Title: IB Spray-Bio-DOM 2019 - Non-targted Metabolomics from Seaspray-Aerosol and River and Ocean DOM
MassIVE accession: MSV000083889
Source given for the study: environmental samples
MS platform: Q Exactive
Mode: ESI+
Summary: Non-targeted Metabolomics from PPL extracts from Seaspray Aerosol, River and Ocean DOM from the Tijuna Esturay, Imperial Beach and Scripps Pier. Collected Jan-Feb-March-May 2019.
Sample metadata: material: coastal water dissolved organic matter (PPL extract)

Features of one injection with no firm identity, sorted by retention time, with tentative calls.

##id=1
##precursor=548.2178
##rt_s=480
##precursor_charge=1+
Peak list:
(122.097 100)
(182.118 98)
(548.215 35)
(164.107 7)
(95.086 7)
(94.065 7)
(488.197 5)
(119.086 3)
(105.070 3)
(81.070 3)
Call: Fragments with one fitting formula: 164.107 C10H14NO+, 122.097 C8H12N+, 95.086 C7H11+, 94.065 C6H8N+. Tentative formulas, best first: C20H38NO16+ (score 0.45, explains 100%); C24H40NO9P2+ (score 0.43, explains 100%).

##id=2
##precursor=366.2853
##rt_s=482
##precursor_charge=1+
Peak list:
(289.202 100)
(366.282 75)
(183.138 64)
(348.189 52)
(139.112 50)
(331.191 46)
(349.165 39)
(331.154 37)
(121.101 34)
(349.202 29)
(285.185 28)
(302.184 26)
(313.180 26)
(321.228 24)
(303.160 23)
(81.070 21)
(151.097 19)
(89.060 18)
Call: Neutral losses: C2H7N to 321.228. Fragments with one fitting formula: 151.097 C6H15O4+, 139.112 C9H15O+, 121.101 C9H13+, 89.060 C4H9O2+, 81.070 C6H9+. Possible markers: 89.060 (polyethylene glycol unit).

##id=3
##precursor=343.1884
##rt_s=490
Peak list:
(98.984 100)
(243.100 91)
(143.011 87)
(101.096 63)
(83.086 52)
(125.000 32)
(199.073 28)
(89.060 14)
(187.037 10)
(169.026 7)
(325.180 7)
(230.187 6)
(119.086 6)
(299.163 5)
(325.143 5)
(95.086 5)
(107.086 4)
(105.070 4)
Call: [M+H]+ of C14H31O7P; best candidate, uncertain: bis(2-butoxyethyl) 2-hydroxyethyl phosphate, CCCCOCCOP(=O)(OCCO)OCCOCCCC. Likely class: Organic phosphoric acids and derivatives.
Chance of each structure for C14H31O7P [M+H]+: bis(2-butoxyethyl) 2-hydroxyethyl phosphate, CCCCOCCOP(=O)(OCCO)OCCOCCCC, p=0.62; CCCCOCCOCCOP(=O)(O)OCCOCCCC (in silico), p=0.05; other, p=0.33
Fragment ions: 243.100 C8H20O6P+; 199.073 C6H16O5P+; 187.037 C4H12O6P+; 169.026 C4H10O5P+; 143.011 C2H8O5P+; 125.000 C2H6O4P+; 119.086 C9H11+; 107.086 C8H11+; 105.070 C8H9+; 101.096 C6H13O+; 98.984 H4O4P+; 95.086 C7H11+; 89.060 C4H9O2+; 83.086 C6H11+

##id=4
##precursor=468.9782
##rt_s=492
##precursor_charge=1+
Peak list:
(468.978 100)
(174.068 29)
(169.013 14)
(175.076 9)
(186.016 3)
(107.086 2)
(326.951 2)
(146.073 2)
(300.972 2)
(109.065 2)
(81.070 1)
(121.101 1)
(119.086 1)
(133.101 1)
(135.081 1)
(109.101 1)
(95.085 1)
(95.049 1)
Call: Fragments with one fitting formula: 121.101 C9H13+, 109.065 C7H9O+, 107.086 C8H11+, 81.070 C6H9+.

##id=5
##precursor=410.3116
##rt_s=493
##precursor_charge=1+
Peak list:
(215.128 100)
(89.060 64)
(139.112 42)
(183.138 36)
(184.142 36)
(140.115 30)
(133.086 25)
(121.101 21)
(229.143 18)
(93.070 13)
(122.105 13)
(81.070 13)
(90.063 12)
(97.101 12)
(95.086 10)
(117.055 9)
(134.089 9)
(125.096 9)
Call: Tentative composition C20H44NO7+. Another ion of the same compound would help confirm this.
Fragment ions: 215.128 C11H19O4+; 183.138 C11H19O2+; 139.112 C9H15O+; 133.086 C6H13O3+; 125.096 C8H13O+; 121.101 C9H13+; 117.055 C5H9O3+; 97.101 C7H13+; 95.086 C7H11+; 93.070 C7H9+; 89.060 C4H9O2+; 81.070 C6H9+

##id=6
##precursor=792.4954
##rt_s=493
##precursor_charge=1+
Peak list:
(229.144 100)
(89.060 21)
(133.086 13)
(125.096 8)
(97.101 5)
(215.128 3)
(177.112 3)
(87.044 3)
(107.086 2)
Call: Ion C36H74NO17+, likely [M+NH4]+ of C36H70O17; structure open.
Chance of each structure for C36H70O17 [M+NH4]+: COC(=O)CCCCCCCC(=O)OCCOCCOCCOCCOCCOCCOCCOCCOCCOCCOCCOCCOCCO (in silico), p=0.13; O=C(O)CCCCCCCCC(=O)OCCOCCOCCOCCOCCOCCOCCOCCOCCOCCOCCOCCOCCO (in silico), p=0.03; other, p=0.84
Fragment ions: 229.144 C12H21O4+; 133.086 C6H13O3+; 125.096 C8H13O+; 97.101 C7H13+; 89.060 C4H9O2+

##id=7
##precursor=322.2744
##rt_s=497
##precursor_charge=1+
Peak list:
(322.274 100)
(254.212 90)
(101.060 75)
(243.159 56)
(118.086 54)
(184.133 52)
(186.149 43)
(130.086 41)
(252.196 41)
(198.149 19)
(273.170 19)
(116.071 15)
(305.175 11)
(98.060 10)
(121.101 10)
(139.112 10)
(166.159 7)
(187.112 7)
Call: Ion C20H36NO2+, likely [M+H]+ of C20H35NO2; structure open.
Fragment ions: 322.274 precursor; 254.212 C15H28NO2+; 252.196 C15H26NO2+; 198.149 C11H20NO2+; 186.149 C10H20NO2+; 184.133 C10H18NO2+; 166.159 C11H20N+; 139.112 C9H15O+; 130.086 C6H12NO2+; 121.101 C9H13+; 118.086 C5H12NO2+; 116.071 C5H10NO2+; 101.060 C5H9O2+; 98.060 C5H8NO+

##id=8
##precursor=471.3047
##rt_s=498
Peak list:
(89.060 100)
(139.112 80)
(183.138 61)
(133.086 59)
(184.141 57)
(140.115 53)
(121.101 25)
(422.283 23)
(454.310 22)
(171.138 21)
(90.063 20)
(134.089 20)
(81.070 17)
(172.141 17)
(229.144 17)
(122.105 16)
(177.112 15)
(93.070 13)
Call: Fragments with one fitting formula: 171.138 C10H19O2+, 139.112 C9H15O+, 133.086 C6H13O3+, 121.101 C9H13+, 93.070 C7H9+, 89.060 C4H9O2+, 81.070 C6H9+. Possible markers: 133.086 (polyethylene glycol unit), 89.060 (polyethylene glycol unit).
